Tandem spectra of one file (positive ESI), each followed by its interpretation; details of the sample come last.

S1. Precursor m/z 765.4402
strong (>30%): 765.4371 [C39H66NaO13+ (precursor)]
medium (5-30%): 79.0556 81.0704 [C6H9+] 83.0862 [C6H11+] 89.0611 93.0703 [C7H9+] 95.0506 95.0860 [C7H11+] 97.1016 [C7H13+] 107.0858 [C8H11+] 109.0652 [C7H9O+] 109.1015 [C8H13+] 111.0808 [C7H11O+] 119.0872 121.1013 123.0805 125.0962 133.1029 135.0806 149.0961 153.0908 189.1147 211.0938 [C9H16NaO4+] 227.1273 [C12H19O4+] 351.2142 [C18H32NaO5+] 437.2225 577.3355 578.3384
Ion C39H66NaO13+, likely [M+Na]+ of C39H66O13; structure open. A better scan would help confirm this. (p = 0.76). Retention 5.2 min.

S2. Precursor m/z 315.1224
strong (>30%): 149.0596 [C9H9O2+]
medium (5-30%): 105.0338 [C7H5O+] 150.0629
[M+H]+ of C18H18O5; probably Diethylene glycol dibenzoate, O=C(OCCOCCOC(=O)c1ccccc1)c1ccccc1 or a near isomer. (p = 0.89). Retention 5.2 min.
Possible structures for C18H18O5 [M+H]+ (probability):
Diethylene glycol dibenzoate, O=C(OCCOCCOC(=O)c1ccccc1)c1ccccc1: 0.42
none of these: 0.58

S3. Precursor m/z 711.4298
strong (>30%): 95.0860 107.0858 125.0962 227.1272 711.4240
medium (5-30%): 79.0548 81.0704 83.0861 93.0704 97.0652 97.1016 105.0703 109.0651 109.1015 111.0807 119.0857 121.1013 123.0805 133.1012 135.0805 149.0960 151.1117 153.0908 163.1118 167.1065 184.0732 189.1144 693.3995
Small ions: 119.0857 C9H11+, 111.0807 C7H11O+, 109.1015 C8H13+, 109.0651 C7H9O+, 107.0858 C8H11+, 105.0703 C8H9+, 97.1016 C7H13+, 97.0652 C6H9O+, 95.0860 C7H11+, 93.0704 C7H9+, 83.0861 C6H11+, 81.0704 C6H9+, 79.0548 C6H7+. Tentative formulas, best first: C38H63O12+ (95% of fragment height). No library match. Retention 5.2 min.

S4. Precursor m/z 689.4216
strong (>30%): 81.0704 [C6H9+] 83.0860 [C6H11+] 93.0704 [C7H9+] 95.0860 [C7H11+] 97.1016 [C7H13+] 105.0714 107.0858 [C8H11+] 109.1015 [C8H13+] 119.0857 [C9H11+] 121.1013 123.1185 125.0962 133.1012 135.0805 137.1324 [C10H17+] 139.0753 [C8H11O2+] 145.1030 147.1167 [C11H15+] 149.0961 155.1431 [C10H19O+] 159.1190 163.1116 [C11H15O+] 187.1117 [C13H15O+] 189.1146 [C12H15NO+•] 227.1307 [C15H17NO+•] 257.1536 [C17H21O2+] 465.2988 [C25H41N2O6+] 483.3102
Tentative composition C34H61N2O12+. This ion alone may not settle the call. (p = 0.74). Retention 5.2 min.

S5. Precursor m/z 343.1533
strong (>30%): 105.0337 [C7H5O+] 163.0751 [C10H11O2+]
medium (5-30%): 106.0370 164.0785
weak (<5%): 95.0495
[M+H]+ of C20H22O5; best candidate, uncertain: Di(propylene glycol) dibenzoate, CC(COCC(C)OC(=O)c1ccccc1)OC(=O)c1ccccc1. Class: Benzene and substituted derivatives. (p = 0.61). Retention 5.3 min.
Possible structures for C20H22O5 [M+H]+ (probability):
Di(propylene glycol) dibenzoate, CC(COCC(C)OC(=O)c1ccccc1)OC(=O)c1ccccc1: 0.61
2-(2-benzoyloxypropoxy)propyl benzoate, CC(COC(=O)c1ccccc1)OCC(C)OC(=O)c1ccccc1: 0.11
3-(3-benzoyloxypropoxy)propyl benzoate, O=C(OCCCOCCCOC(=O)c1ccccc1)c1ccccc1: 0.10
2-(1-benzoyloxypropan-2-yloxy)propyl benzoate, CC(COC(=O)c1ccccc1)OC(C)COC(=O)c1ccccc1: 0.09
none of these: 0.09

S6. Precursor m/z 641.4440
strong (>30%): 81.0704 [C6H9+] 89.0602 [C4H9O2+] 93.0703 [C7H9+] 95.0860 [C7H11+] 107.0858 [C8H11+] 109.1014 [C8H13+] 119.0857 [C9H11+] 121.0649 [C8H9O+] 121.1013 125.0962 137.1325 [C10H17+] 155.1429 [C10H19O+] 241.1588 [C17H21O+] 435.3266 623.4317 624.4347
medium (5-30%): 83.0861 [C6H11+] 97.1016 [C7H13+] 105.0702 [C8H9+] 133.0862 133.1012 135.0803 135.1169 [C10H15+] 145.1011 [C11H13+] 147.1169 [C11H15+] 149.0961 227.1304 229.1587 [C16H21O+]
[M+H]+ of C32H64O12; a weak lead is CCCCCCCCCCCC(=O)OCCOCCOCCOCCOCCOCCOCCOCCOCCOCCO or something close to it. A better scan would help confirm this. (p = 0.54). Retention 5.3 min.
Possible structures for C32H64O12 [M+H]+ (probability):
CCCCCCCCCCCC(=O)OCCOCCOCCOCCOCCOCCOCCOCCOCCOCCO: 0.54
none of these: 0.46

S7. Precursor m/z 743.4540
strong (>30%): 97.1016 [C7H13+] 125.0962 189.1121 [C9H17O4+] 227.1275 [C12H19O4+]
medium (5-30%): 79.0549 [C6H7+] 81.0705 [C6H9+] 83.0861 [C6H11+] 93.0703 [C7H9+] 95.0859 [C7H11+] 107.0858 [C8H11+] 109.0651 [C7H9O+] 109.1015 [C8H13+] 111.0807 [C7H11O+] 119.0858 [C9H11+] 121.1013 123.0806 133.1011 135.0804 149.0960 153.0909 171.1037 193.1222 [C12H17O2+] 228.1311 245.1420 275.2003 [C18H27O2+] 293.2108 [C18H29O3+] 397.2217 [C21H33O7+] 415.2325 [C21H35O8+]
Tentative composition C39H67O13+. This ion alone may not settle the call. (p = 0.56). Retention 5.2 min.

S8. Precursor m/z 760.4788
strong (>30%): 97.1016 [C7H13+] 125.0962 189.1120 [C9H17O4+] 227.1275 [C12H19O4+]
medium (5-30%): 81.0704 [C6H9+] 83.0861 [C6H11+] 93.0703 [C7H9+] 95.0496 [C6H7O+] 95.0860 [C7H11+] 107.0858 [C8H11+] 109.1015 [C8H13+] 111.0807 [C7H11O+] 121.1013 123.0806 133.1012 135.0803 149.0960 153.0910 163.1117 [C11H15O+] 171.1017 [C9H15O3+] 193.1223 [C12H17O2+] 228.1310 245.1374 [C12H21O5+] 275.2000 [C18H27O2+] 293.2109 [C18H29O3+] 397.2217 [C21H33O7+] 399.2375 [C21H35O7+] 415.2323 [C21H35O8+]
Tentative composition C39H70NO13+. A better scan would help confirm this. (p = 0.72). Retention 5.2 min.

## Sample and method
Listed for the study as a whole: Homo sapiens, environmental samples
MS platform: Orbitrap (Q-Exactive)
Study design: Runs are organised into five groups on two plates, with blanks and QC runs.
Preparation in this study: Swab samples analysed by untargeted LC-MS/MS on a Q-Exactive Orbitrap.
Sample metadata: material: swab
